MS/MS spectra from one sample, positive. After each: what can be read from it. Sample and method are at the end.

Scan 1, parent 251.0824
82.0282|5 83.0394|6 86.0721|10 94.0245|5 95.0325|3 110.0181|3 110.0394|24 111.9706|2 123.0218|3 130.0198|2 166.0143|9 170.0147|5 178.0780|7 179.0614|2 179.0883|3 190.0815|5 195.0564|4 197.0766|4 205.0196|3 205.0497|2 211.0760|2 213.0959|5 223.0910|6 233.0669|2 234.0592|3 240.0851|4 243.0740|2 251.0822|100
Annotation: Tentative formulas, best first: C7H15N4O4S+ (score 0.12, explains 69%). tR 373 s.

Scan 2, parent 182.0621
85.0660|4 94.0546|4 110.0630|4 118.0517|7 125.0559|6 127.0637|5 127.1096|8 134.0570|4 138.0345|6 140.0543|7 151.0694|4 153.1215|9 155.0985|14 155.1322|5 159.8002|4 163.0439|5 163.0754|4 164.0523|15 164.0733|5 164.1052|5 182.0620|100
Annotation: Precursor loses H2O to 164.0523, CH4S to 134.0570. tR 519 s.

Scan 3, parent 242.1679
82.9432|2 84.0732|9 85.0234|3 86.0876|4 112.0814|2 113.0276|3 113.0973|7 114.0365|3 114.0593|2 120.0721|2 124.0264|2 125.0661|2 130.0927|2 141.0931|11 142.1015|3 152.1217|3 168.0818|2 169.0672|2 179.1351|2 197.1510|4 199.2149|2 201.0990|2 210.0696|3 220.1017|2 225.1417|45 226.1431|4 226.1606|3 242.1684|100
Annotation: Precursor loses NH3 to 225.1417. Tentative formulas, best first: C12H24N3S+ (score 0.15, explains 28%). tR 541 s.

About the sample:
Species named by the depositors: Escherichia coli
Mass spectrometer: maXis 4G
Medium: tryptic soy broth
Extract: solid-phase extraction, methanol eluate
Material: culture supernatant
Data set: AMG Bloom Attack
Repository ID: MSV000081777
